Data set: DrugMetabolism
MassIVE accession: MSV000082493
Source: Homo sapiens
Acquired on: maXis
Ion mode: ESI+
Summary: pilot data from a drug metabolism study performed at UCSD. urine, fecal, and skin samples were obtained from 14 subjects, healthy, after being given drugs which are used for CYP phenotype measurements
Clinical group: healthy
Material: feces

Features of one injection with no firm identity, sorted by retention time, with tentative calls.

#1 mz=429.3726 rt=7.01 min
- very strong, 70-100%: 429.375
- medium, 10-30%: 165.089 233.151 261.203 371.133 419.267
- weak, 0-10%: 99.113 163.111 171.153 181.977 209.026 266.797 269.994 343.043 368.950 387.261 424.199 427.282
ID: Fragments: 233.151 C15H21O2+, 165.089 C10H13O2+, 163.111 C11H15O+. Ion formula probably C29H49O2+.

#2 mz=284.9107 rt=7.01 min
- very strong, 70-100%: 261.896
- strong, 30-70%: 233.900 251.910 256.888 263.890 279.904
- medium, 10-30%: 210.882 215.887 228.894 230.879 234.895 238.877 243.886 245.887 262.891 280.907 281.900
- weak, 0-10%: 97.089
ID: Reads as inorganic or metal-containing ion.

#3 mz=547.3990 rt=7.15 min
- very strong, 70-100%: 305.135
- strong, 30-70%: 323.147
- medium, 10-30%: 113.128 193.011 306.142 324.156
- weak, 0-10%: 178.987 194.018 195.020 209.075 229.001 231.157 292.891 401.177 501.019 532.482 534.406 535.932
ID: Fragment formulas: 323.147 C17H23O6+, 305.135 C17H21O5+. C33H55O6+; most likely C33H54O6 as [M+H]+. No structure assigned.
Ranked candidates for C33H54O6 [M+H]+: Tris(2-ethylhexyl)trimellitate, CCCCC(CC)COC(=O)c1ccc(C(=O)OCC(CC)CCCC)c(C(=O)OCC(CC)CCCC)c1, p=0.30; trioctyl benzene-1,2,4-tricarboxylate, CCCCCCCCOC(=O)c1ccc(C(=O)OCCCCCCCC)c(C(=O)OCCCCCCCC)c1, p=0.14; tris(6-methylheptyl) benzene-1,2,4-tricarboxylate, CC(C)CCCCCOC(=O)c1ccc(C(=O)OCCCCCC(C)C)c(C(=O)OCCCCCC(C)C)c1, p=0.09; trioctan-2-yl benzene-1,2,4-tricarboxylate, CCCCCCC(C)OC(=O)c1ccc(C(=O)OC(C)CCCCCC)c(C(=O)OC(C)CCCCCC)c1, p=0.04; not listed, p=0.43

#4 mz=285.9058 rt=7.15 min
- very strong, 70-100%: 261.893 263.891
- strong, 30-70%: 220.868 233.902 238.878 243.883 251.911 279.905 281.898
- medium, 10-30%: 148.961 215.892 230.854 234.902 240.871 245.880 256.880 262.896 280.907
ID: Reads as inorganic or metal-containing ion.

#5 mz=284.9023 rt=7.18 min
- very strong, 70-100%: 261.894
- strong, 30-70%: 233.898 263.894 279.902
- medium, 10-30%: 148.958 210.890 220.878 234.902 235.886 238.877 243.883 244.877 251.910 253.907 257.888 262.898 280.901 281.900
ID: Reads as inorganic or metal-containing ion. This scan alone may not settle the call.

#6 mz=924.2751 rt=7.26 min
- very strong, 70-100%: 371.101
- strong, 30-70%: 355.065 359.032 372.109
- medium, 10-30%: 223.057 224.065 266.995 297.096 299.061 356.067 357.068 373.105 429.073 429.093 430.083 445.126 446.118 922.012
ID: Reads as siloxane background ion. This scan alone may not settle the call.

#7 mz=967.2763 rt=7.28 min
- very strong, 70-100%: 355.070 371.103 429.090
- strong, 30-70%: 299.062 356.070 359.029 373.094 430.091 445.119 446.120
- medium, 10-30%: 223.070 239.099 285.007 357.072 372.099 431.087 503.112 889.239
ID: Reads as siloxane background ion. This scan alone may not settle the call.

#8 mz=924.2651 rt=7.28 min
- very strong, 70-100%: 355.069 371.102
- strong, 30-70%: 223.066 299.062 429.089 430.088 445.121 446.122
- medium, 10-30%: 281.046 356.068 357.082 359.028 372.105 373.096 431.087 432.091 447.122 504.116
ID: Reads as siloxane background ion. This scan alone may not settle the call.

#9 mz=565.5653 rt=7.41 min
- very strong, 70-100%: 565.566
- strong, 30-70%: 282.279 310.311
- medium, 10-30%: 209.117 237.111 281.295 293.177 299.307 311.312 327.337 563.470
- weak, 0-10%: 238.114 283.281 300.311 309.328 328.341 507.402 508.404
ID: Peaks explained: 327.337 C20H43N2O+, 310.311 C20H40NO+, 309.328 C20H41N2+, 299.307 C18H39N2O+, 282.279 C18H36NO+, 281.295 C18H37N2+. [M+H]+ of C36H72N2O2; probably N-[2-(hexadecanoylamino)ethyl]octadecanamide, CCCCCCCCCCCCCCCCCC(=O)NCCNC(=O)CCCCCCCCCCCCCCC or a near isomer.
Ranked candidates for C36H72N2O2 [M+H]+: N-[2-(hexadecanoylamino)ethyl]octadecanamide, CCCCCCCCCCCCCCCCCC(=O)NCCNC(=O)CCCCCCCCCCCCCCC, p=0.76; not listed, p=0.24

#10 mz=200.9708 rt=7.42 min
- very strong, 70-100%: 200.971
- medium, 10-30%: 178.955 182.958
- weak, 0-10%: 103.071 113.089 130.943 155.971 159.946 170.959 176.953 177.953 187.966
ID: Reads as inorganic or metal-containing ion. This scan alone may not settle the call.

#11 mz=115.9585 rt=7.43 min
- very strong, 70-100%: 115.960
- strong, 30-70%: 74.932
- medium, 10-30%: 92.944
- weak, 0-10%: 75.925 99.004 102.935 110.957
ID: Reads as inorganic or metal-containing ion.

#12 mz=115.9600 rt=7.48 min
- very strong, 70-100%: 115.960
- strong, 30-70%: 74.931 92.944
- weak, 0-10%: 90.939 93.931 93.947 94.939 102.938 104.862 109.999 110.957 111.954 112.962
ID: Reads as inorganic or metal-containing ion.

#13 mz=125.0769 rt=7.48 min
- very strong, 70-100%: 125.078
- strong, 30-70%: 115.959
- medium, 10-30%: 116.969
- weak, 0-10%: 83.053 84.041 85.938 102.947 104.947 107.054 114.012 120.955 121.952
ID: Reads as inorganic or metal-containing ion.

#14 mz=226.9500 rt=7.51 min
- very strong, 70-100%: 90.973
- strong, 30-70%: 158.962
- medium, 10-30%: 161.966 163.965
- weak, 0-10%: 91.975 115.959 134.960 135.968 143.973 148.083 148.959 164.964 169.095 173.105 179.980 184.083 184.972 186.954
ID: Reads as inorganic or metal-containing ion.

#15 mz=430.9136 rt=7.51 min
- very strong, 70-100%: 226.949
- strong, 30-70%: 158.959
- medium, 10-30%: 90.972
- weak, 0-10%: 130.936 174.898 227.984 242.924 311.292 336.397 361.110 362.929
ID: Reads as inorganic or metal-containing ion.
